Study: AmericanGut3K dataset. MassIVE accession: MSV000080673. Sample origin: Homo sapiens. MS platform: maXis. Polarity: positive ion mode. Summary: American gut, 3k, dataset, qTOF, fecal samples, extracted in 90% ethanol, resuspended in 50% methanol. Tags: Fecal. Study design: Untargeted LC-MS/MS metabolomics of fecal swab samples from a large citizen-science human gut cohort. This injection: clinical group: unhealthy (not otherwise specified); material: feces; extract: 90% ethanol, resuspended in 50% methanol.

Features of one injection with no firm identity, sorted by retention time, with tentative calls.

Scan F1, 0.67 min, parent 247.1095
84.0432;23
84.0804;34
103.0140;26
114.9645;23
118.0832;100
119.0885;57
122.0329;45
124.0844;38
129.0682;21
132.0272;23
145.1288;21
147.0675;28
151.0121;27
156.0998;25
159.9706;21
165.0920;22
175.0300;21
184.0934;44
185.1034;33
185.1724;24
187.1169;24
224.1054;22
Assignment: Low-mass fragments fit 84.0804 C5H10N+. Possible markers: 84.0804 (lysine or pipecolate immonium).

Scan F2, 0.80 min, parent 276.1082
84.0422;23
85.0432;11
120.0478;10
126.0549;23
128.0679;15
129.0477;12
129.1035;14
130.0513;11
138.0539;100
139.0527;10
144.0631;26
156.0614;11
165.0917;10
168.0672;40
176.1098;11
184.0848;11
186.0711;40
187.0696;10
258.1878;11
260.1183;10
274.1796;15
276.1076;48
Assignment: Tentative composition C11H18NO7+. This scan alone may not settle the call.

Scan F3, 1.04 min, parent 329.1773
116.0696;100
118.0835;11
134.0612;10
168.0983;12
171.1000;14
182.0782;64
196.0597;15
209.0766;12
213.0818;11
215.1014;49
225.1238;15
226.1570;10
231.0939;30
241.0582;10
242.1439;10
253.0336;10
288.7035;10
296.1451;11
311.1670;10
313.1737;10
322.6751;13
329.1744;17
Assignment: Low-mass fragments fit 116.0696 C5H10NO2+.

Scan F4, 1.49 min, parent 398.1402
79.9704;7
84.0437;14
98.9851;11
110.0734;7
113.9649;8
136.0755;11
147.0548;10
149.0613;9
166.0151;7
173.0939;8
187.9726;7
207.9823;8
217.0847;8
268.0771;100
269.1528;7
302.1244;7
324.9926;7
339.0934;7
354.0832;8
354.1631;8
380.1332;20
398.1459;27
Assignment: Low-mass fragments fit 136.0755 C8H10NO+, 84.0437 C4H6NO+. Formula candidates: C18H23F2N3O3P+ (score 0.63, explains 88%). The first would be C18H22F2N3O3P as [M+H]+.

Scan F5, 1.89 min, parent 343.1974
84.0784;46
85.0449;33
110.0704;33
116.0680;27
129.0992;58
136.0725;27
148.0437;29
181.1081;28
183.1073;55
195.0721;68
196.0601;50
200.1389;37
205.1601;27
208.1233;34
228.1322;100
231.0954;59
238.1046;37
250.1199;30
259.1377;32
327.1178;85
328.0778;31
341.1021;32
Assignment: Tentative composition C20H27N2O3+. This scan alone may not settle the call. Some main peaks are unassigned, so the spectrum may be mixed.

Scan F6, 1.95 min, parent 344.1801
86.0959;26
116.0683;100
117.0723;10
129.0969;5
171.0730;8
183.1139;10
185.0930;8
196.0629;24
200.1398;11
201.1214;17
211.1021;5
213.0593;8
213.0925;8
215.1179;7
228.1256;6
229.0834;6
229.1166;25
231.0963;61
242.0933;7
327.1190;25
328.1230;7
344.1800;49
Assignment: Tentative composition C15H26N3O6+. Confidence 0.61.
Annotated peaks: m/z 86.0959 C5H12N+; m/z 201.1214 C9H17N2O3+; m/z 215.1179 C13H15N2O+; m/z 229.0834 C14H13O3+; m/z 229.1166 C10H17N2O4+; m/z 231.0963 C9H15N2O5+; m/z 344.1800 precursor
Possible structures for C15H25N3O6 [M+H]+ (probability): Ile-Asp-Pro, CCC(C)C(N)C(=O)NC(CC(=O)O)C(=O)N1CCCC1C(=O)O, p=0.21; Leu-Asp-Pro, CC(C)CC(N)C(=O)NC(CC(=O)O)C(=O)N1CCCC1C(=O)O, p=0.12; Asp-Ile-Pro, CCC(C)C(NC(=O)C(N)CC(=O)O)C(=O)N1CCCC1C(=O)O, p=0.11; Asp-Leu-Pro, CC(C)CC(NC(=O)C(N)CC(=O)O)C(=O)N1CCCC1C(=O)O, p=0.04; not listed, p=0.52

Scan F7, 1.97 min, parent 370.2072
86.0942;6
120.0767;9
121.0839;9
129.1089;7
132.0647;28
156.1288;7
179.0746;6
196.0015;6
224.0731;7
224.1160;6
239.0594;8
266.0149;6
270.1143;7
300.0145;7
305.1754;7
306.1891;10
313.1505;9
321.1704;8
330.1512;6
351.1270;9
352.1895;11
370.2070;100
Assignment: Losses from the precursor: CH2O2 + H2O to 306.1891. Low-mass fragments fit 132.0647 C5H10NO3+, 121.0839 C5H13O3+.

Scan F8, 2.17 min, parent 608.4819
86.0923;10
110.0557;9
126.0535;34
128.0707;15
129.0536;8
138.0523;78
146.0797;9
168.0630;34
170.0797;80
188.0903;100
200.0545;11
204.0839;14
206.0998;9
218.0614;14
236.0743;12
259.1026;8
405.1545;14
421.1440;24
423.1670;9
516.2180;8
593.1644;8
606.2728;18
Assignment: Low-mass fragments fit 146.0797 C6H12NO3+, 128.0707 C6H10NO2+.

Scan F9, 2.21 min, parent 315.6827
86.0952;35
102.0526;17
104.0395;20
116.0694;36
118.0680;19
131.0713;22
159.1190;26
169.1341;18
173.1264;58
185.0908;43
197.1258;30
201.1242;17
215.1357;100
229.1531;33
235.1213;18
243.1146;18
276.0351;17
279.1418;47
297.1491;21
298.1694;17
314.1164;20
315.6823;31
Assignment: Low-mass fragments fit 86.0952 C5H12N+. Possible markers: 86.0952 (leucine or isoleucine immonium).

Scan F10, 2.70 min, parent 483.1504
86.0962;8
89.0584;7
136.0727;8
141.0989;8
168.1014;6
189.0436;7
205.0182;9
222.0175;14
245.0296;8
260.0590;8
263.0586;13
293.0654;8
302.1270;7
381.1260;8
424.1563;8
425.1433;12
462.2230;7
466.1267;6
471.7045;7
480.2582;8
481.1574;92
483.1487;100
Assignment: Low-mass fragments fit 89.0584 C4H9O2+, 86.0962 C5H12N+.

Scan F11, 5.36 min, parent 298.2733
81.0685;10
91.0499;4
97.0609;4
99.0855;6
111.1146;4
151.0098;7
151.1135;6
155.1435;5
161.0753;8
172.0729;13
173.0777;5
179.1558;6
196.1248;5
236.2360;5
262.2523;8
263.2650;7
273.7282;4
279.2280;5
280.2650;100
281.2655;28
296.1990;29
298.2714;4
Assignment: The ion is C18H36NO2+.

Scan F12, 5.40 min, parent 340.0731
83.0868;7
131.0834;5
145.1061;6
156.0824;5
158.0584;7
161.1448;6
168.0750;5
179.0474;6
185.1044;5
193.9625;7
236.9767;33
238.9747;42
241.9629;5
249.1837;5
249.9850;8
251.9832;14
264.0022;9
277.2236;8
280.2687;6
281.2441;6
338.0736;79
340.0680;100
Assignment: Unknown.

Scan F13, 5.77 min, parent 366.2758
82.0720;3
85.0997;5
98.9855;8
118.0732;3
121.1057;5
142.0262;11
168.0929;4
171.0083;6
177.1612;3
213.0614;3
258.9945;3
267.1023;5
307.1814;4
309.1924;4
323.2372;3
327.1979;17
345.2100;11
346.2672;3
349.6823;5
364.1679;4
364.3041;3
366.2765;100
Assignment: Losses from the precursor: HF to 346.2672. Low-mass fragments fit 85.0997 C6H13+.

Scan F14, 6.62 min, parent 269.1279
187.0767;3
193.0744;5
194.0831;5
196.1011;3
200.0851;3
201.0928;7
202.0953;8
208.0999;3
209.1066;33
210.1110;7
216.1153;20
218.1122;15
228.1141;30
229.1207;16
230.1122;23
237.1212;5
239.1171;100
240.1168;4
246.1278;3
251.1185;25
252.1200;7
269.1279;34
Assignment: Losses from the precursor: CH2O to 239.1171, C2H4O2 to 209.1066. Formula candidates: C16H17N2O2+ (score 0.94, explains 43%). The first would be C16H16N2O2 as [M+H]+. Under C16H17N2O2+: peaks explained: 239.1171 C15H15N2O+, 229.1207 C15H17O2+, 209.1066 C14H13N2+, 193.0744 C13H9N2+.

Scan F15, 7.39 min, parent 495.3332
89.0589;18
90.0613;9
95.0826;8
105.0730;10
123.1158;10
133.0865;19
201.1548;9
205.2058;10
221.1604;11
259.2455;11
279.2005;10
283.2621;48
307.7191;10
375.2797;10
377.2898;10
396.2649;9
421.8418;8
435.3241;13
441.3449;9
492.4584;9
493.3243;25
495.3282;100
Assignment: Low-mass fragments fit 123.1158 C9H15+, 89.0589 C4H9O2+. Possible markers: 89.0589 (polyethylene glycol unit).

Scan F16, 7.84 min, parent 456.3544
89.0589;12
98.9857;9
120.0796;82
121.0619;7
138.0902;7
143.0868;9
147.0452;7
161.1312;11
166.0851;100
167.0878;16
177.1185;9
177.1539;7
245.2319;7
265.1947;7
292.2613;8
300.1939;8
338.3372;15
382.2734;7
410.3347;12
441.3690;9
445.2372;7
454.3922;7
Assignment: Low-mass fragments fit 161.1312 C12H17+, 120.0796 C8H10N+, 89.0589 C4H9O2+. Possible markers: 120.0796 (phenylalanine immonium).

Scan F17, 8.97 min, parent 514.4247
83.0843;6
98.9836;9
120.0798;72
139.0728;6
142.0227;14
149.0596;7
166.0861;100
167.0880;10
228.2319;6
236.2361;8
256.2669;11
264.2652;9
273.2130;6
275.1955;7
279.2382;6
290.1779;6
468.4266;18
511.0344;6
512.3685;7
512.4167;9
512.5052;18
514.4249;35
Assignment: C33H56NO3+; most likely C33H55NO3 as [M+H]+. No structure assigned. Class: Carboxylic acids and derivatives. Confidence 0.83.
Annotated peaks: m/z 83.0843 C6H11+; m/z 120.0798 C8H10N+; m/z 149.0596 C9H9O2+; m/z 166.0861 C9H12NO2+; m/z 228.2319 C14H30NO+; m/z 236.2361 C16H30N+; m/z 264.2652 C18H34N+; m/z 514.4249 precursor

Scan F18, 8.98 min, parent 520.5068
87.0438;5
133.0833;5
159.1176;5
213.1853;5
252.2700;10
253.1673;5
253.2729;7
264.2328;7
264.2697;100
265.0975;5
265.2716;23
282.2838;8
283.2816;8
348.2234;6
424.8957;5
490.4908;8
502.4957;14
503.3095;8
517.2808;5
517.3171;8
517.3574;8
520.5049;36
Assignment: The ion is C34H66NO2+.

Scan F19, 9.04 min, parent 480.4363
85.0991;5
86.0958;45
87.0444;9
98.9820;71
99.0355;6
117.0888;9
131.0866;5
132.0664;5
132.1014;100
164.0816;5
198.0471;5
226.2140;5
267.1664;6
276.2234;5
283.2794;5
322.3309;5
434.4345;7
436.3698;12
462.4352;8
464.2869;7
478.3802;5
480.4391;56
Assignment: C30H58NO3+; most likely C30H57NO3 as [M+H]+. No structure assigned. This scan alone may not settle the call. Confidence 0.73.
Annotated peaks: m/z 86.0958 C5H12N+; m/z 87.0444 C4H7O2+; m/z 117.0888 C6H13O2+; m/z 132.1014 C6H14NO2+; m/z 226.2140 C14H28NO+; m/z 434.4345 C29H56NO+ (loss of CH2O2); m/z 480.4391 precursor
